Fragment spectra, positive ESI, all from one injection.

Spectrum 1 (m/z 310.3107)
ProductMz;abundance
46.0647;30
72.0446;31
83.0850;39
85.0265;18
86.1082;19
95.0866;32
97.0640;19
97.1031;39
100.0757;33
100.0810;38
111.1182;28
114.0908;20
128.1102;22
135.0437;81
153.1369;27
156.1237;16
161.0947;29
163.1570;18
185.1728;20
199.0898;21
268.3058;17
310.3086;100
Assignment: Small ions: 83.0850 C6H11+, 72.0446 C3H6NO+, 46.0647 C2H8N+. It comes off at 11.3 min.

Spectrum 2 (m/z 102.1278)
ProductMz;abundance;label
46.0659;13;C2H8N+ loss of C4H8
58.0649;33;C3H8N+ loss of C3H8
59.0606;22;
59.9115;2;
59.9295;1;
60.0433;2;
68.9871;1;
72.0804;5;C4H10N+ loss of C2H6
74.0568;3;
74.0963;17;C4H12N+ loss of C2H4
75.0980;3;
76.0099;1;
76.9490;1;
95.0167;1;
102.1279;100;C6H16N+ precursor
Assignment: Ion formula probably C6H16N+. The call may need more than this one scan. Estimated probability 0.72. It comes off at 11.4 min.
Structure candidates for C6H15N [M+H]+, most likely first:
  0.52 Triethylamine, CCN(CC)CC
  0.48 none of these

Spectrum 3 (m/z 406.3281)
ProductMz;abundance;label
45.0322;4;
89.0620;3;
95.0847;3;
140.0386;3;
143.0852;9;C11H11+
177.1111;3;
187.0892;3;
195.1259;5;
203.1684;4;
233.0191;3;
247.1479;3;
253.0971;3;
319.0590;4;
354.2824;3;
360.3228;98;C22H43NNaO+ loss of CH2O2
360.3349;57;
361.3312;17;
361.3474;11;
380.1237;4;
396.3185;4;
404.3114;3;
406.3306;100;C23H45NNaO3+ precursor
Assignment: Ion formula probably C23H45NNaO3+. Estimated probability 0.69. It comes off at 11.5 min.

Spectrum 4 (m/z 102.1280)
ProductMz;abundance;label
45.0324;2;
46.0652;15;C2H8N+ loss of C4H8
58.0650;45;C3H8N+ loss of C3H8
59.0595;9;
59.0682;2;
60.0454;1;
60.0618;2;
72.0802;2;C4H10N+ loss of C2H6
74.0965;12;C4H12N+ loss of C2H4
80.0331;2;
86.0971;1;
89.9592;1;
100.0235;1;
102.1277;100;C6H16N+ precursor
Assignment: Likely Triethylamine, CCN(CC)CC (C6H15N, [M+H]+). Class: Organonitrogen compounds. Estimated probability 0.81. It comes off at 11.4 min.
Structure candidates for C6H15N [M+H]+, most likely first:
  0.81 Triethylamine, CCN(CC)CC
  0.19 none of these

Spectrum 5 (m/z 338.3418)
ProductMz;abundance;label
55.0542;38;C4H7+
57.0700;31;C4H9+
69.0695;35;C5H9+
81.0700;44;C6H9+
83.0859;44;C6H11+
85.1005;33;C6H13+
95.0847;88;C7H11+
97.1004;70;C7H13+
107.0854;48;C8H11+
109.1035;46;
111.0807;39;C7H11O+
111.1188;27;
114.0910;50;C6H12NO+
125.1352;28;
128.1097;37;
135.1159;44;C10H15+
142.1244;29;
226.2210;28;
303.3080;35;
321.3168;40;C22H41O+ loss of NH3
336.3105;31;
338.3394;100;C22H44NO+ precursor
Assignment: Likely formula C22H43NO ([M+H]+, ion C22H44NO+). Class: Fatty Acyls. Estimated probability 0.89. It comes off at 11.3 min.

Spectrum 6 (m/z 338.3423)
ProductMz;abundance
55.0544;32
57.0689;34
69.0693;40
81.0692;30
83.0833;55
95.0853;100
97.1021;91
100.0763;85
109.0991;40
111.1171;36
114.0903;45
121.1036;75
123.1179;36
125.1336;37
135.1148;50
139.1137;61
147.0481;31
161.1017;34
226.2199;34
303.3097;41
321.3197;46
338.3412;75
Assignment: Ion formula probably C22H44NO+. This scan alone may not settle the call. It comes off at 11.4 min.

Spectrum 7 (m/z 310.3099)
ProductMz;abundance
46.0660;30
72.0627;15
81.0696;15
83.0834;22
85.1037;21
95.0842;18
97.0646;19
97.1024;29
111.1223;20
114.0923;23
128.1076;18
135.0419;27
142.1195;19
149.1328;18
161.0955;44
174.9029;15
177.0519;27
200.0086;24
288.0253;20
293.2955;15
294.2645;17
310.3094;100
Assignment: Ion formula probably C20H40NO+. It comes off at 11.3 min.

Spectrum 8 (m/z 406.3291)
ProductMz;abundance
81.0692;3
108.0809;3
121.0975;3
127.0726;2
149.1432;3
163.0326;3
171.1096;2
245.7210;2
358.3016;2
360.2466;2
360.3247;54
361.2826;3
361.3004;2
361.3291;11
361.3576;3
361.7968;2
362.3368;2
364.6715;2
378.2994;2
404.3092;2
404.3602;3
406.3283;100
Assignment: Neutral losses: CH2O2 to 360.3247. Candidate ion formulas, none certain: C25H44NO3+ (31% of fragment height). Top candidate: [M+H]+ of C25H43NO3. Assuming C25H44NO3+: main product ions: 360.3247 C24H42NO+, 108.0809 C7H10N+, 81.0692 C6H9+. It comes off at 11.2 min.

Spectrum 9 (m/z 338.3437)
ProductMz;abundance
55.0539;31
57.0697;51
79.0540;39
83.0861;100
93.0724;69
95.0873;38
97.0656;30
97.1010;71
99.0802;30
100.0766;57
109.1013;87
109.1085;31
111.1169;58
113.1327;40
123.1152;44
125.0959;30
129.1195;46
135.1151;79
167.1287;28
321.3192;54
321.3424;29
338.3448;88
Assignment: Small ions: 113.1327 C8H17+, 111.1169 C8H15+, 109.1013 C8H13+, 100.0766 C5H10NO+, 97.1010 C7H13+, 97.0656 C6H9O+, 83.0861 C6H11+, 79.0540 C6H7+, 57.0697 C4H9+, 55.0539 C4H7+. It comes off at 11.4 min.

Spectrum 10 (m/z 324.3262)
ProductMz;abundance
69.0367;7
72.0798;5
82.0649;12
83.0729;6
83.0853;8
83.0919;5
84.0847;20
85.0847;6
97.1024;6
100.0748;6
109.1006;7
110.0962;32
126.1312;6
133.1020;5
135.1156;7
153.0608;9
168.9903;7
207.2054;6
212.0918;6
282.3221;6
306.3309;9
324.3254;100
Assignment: Ion formula probably C21H42NO+. This scan alone may not settle the call. It comes off at 11.3 min.

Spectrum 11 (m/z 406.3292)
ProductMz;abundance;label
81.0684;4;
85.0931;3;
90.9777;3;
119.0926;4;
138.1385;3;
147.1216;3;
195.1317;3;
213.1613;3;
271.1101;3;
276.8558;3;
324.0269;4;
335.0154;5;
353.9704;5;
359.3069;3;
360.2922;3;
360.3245;67;C24H42NO+ loss of CH2O2
361.3230;13;
361.3349;18;C24H43NO+•
362.3098;3;
363.0940;3;
404.3055;3;
406.3333;100;C25H44NO3+ precursor
Assignment: The ion is C25H44NO3+. This scan alone may not settle the call. Estimated probability 0.94. It comes off at 11.4 min.

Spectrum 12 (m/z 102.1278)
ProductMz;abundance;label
46.0649;10;C2H8N+ loss of C4H8
50.9638;2;
57.0712;1;
57.9003;1;
58.0651;38;C3H8N+ loss of C3H8
58.9922;3;
59.0606;15;
60.0448;2;
72.0822;6;
73.0833;3;
74.0443;1;
74.0567;2;
74.0966;23;C4H12N+ loss of C2H4
100.0769;3;
102.1280;100;C6H16N+ precursor
Assignment: Tentatively Triethylamine, CCN(CC)CC (C6H15N, [M+H]+). Class: Organonitrogen compounds. This scan alone may not settle the call. Estimated probability 0.60. It comes off at 11.2 min.
Structure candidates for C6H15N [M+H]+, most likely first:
  0.60 Triethylamine, CCN(CC)CC
  0.40 none of these

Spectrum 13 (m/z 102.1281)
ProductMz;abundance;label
45.0326;5;
46.0657;9;C2H8N+ loss of C4H8
57.9340;3;
58.0652;46;C3H8N+ loss of C3H8
59.0609;16;
59.0901;1;
60.0434;2;
60.0609;2;
72.0793;8;
74.0935;12;
80.0381;6;
89.0387;2;
96.9405;3;
100.0350;3;
100.0760;1;
100.1120;3;
102.1275;100;C6H16N+ precursor
Assignment: Ion formula probably C6H16N+. The call may need more than this one scan. Estimated probability 0.59. It comes off at 11.4 min.
Structure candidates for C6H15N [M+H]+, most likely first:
  0.21 Triethylamine, CCN(CC)CC
  0.15 hexylamine, CCCCCCN
  0.64 none of these

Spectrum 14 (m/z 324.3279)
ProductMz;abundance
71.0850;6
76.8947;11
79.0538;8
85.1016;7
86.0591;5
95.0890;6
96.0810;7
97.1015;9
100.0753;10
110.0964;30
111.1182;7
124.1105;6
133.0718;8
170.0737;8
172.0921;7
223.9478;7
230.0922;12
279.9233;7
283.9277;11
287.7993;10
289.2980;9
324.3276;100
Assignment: Small ions: 110.0964 C7H12N+, 97.1015 C7H13+, 96.0810 C6H10N+, 86.0591 C4H8NO+, 85.1016 C6H13+, 79.0538 C6H7+, 71.0850 C5H11+. It comes off at 11.3 min.

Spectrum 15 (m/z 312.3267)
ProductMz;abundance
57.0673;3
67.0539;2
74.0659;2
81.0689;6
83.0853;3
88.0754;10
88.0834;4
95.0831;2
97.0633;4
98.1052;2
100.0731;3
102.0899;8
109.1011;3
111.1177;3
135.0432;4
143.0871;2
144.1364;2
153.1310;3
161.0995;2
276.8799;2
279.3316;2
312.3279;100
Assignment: Likely formula C20H41NO ([M+H]+, ion C20H42NO+). It comes off at 11.4 min.

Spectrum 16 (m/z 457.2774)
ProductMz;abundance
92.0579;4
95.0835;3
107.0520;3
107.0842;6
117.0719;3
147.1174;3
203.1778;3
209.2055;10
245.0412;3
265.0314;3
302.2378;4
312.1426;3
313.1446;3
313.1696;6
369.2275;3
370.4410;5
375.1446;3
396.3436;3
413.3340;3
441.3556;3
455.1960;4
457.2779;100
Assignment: Small ions: 147.1174 C11H15+. It comes off at 11.5 min.

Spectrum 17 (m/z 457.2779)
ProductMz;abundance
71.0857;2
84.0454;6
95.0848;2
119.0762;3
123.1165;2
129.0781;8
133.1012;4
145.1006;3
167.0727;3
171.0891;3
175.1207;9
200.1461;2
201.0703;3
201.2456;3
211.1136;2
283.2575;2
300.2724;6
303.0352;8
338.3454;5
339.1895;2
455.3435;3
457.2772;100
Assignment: Small ions: 145.1006 C11H13+, 133.1012 C10H13+, 123.1165 C9H15+, 95.0848 C7H11+, 71.0857 C5H11+. It comes off at 11.5 min.

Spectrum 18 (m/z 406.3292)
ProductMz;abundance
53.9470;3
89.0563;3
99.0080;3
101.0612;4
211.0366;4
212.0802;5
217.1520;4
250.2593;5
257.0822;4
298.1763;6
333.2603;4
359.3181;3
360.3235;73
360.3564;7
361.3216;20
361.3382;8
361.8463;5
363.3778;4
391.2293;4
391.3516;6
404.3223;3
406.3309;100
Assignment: The ion is C25H44NO3+. This scan alone may not settle the call. It comes off at 11.4 min.

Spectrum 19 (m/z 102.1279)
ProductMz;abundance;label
46.0545;2;
46.0646;8;C2H8N+ loss of C4H8
56.9662;3;
58.0648;45;C3H8N+ loss of C3H8
59.0606;15;
59.9290;4;
60.0438;2;
72.0835;11;
74.0968;29;C4H12N+ loss of C2H4
75.0984;2;
79.0187;2;
80.0349;8;
92.9869;1;
96.0560;2;
98.9345;1;
102.1275;100;C6H16N+ precursor
Assignment: Tentatively Triethylamine, CCN(CC)CC (C6H15N, [M+H]+). Class: Organonitrogen compounds. This scan alone may not settle the call. Estimated probability 0.60. It comes off at 11.2 min.
Structure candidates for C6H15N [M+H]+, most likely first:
  0.60 Triethylamine, CCN(CC)CC
  0.40 none of these

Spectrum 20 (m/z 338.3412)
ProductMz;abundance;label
55.0542;42;C4H7+
57.0693;81;C4H9+
81.0699;100;C6H9+
83.0854;63;C6H11+
95.0862;79;C7H11+
97.0641;40;C6H9O+
97.1008;93;C7H13+
100.0761;34;C5H10NO+
109.1011;53;C8H13+
111.0804;45;C7H11O+
111.1169;89;C8H15+
121.1009;60;C9H13+
125.0941;43;
128.1056;42;
135.1143;44;
139.1138;37;
142.1221;37;C8H16NO+
170.1512;32;
177.1635;38;C13H21+
319.3137;32;
321.3123;78;
338.3439;93;C22H44NO+ precursor
Assignment: Likely the lipid FA 22:1 amide (C22H43NO, [M+H]+). Estimated probability 0.82. It comes off at 11.3 min.

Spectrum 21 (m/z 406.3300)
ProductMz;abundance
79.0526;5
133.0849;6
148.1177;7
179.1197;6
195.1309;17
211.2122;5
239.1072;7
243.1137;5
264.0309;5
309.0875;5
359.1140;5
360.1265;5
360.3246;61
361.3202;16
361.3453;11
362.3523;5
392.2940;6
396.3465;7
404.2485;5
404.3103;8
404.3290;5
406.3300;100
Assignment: Ion formula probably C25H44NO3+. It comes off at 11.5 min.

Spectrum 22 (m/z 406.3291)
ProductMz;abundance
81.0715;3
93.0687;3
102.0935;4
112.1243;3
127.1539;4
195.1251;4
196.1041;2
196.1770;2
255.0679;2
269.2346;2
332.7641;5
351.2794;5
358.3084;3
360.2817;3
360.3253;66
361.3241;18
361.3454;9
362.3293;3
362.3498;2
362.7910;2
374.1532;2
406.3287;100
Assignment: Neutral losses: CH2O2 to 360.3253. Candidate ion formulas, none certain: C25H44NO3+ (33% of fragment height). It comes off at 11.2 min.

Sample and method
Organism: Dictyotales
MS platform: UHPLC-ESI-MS qTof
Preparation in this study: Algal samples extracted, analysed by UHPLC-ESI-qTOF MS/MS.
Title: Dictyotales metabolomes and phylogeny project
